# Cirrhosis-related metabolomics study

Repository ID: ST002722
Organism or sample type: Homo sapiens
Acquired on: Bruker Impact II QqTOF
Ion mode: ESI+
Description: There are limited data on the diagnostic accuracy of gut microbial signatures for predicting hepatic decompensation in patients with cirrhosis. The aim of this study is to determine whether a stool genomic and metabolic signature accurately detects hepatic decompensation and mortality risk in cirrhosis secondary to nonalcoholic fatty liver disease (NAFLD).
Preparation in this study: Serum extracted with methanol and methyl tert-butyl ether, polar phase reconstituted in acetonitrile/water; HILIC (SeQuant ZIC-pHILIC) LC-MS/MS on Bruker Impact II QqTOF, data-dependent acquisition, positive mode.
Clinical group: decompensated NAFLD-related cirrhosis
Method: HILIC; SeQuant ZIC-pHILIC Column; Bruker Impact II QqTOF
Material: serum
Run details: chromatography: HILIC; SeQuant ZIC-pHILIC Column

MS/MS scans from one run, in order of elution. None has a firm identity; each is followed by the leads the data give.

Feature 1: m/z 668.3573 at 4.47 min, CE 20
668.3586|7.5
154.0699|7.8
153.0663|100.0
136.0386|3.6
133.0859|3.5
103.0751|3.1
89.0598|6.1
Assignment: By mass alone: 89.0598 C4H9O2+. Candidate ion formulas, none certain: C34H55NO10P+, score 0.38. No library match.

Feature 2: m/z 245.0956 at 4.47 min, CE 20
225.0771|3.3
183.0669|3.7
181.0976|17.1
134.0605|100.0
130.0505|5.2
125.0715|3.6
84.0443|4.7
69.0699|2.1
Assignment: Candidate ion formulas, none certain: C10H17N2O3S+, score 0.45. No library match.

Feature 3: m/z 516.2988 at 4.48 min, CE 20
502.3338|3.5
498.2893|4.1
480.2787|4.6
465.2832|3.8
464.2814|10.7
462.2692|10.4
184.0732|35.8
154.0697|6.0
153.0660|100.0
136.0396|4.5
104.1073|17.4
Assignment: Precursor loses 3 H2O to 462.2692. By mass alone: 104.1073 C5H14NO+. Often a marker: 104.1073 (choline); isomers are possible. Candidate ion formulas, none certain: C22H47NO10P+, score 0.16. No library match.

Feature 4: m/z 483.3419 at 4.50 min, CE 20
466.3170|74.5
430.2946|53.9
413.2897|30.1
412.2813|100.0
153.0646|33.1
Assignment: Tentatively glycocholic acid, CC(CCC(=O)NCC(=O)O)C1CCC2C3C(O)CC4CC(O)CCC4(C)C3CC(O)C12C or a related isomer (C26H43NO6, [M+NH4]+).
Chance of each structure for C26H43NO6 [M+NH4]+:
  glycocholic acid, CC(CCC(=O)NCC(=O)O)C1CCC2C3C(O)CC4CC(O)CCC4(C)C3CC(O)C12C: 25%
  none of these: 75%
Fragment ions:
  153.0646: C7H9N2O2+
  413.2897: C23H41O6+
  430.2946: C26H40NO4+
  466.3170: C26H44NO6+

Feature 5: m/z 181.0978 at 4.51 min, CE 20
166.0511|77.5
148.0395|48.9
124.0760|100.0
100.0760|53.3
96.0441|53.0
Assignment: Best ion formula, uncertain: C9H13N2O2+.
Fragment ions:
  96.0441: C5H6NO+
  100.0760: C5H10NO+
  124.0760: C7H10NO+

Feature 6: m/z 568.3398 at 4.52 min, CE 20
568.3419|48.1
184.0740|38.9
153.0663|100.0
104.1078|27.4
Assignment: Likely the lipid LPC 22:6 (C30H50NO7P, [M+H]+).
Fragment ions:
  104.1078: C5H14NO+
  153.0663: C5H14O3P+
  568.3419: C30H51NO7P+ precursor

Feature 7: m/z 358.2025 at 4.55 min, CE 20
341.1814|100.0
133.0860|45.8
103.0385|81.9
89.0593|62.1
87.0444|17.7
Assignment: By mass alone: 103.0385 C4H7O3+, 89.0593 C4H9O2+, 87.0444 C4H7O2+. Often a marker: 89.0593 (polyethylene glycol unit); isomers are possible. Candidate ion formulas, none certain: C18H32NO4S+, score 0.14. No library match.

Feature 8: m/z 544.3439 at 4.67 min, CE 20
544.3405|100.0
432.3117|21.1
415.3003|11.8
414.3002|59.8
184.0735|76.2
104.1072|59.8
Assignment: Best ion formula, uncertain: C28H51NO7P+. This scan alone may not settle the call.
Fragment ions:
  104.1072: C5H14NO+
  184.0735: C5H15NO4P+
  415.3003: C23H44O4P+
  432.3117: C26H42NO4+
  544.3405: C28H51NO7P+ precursor
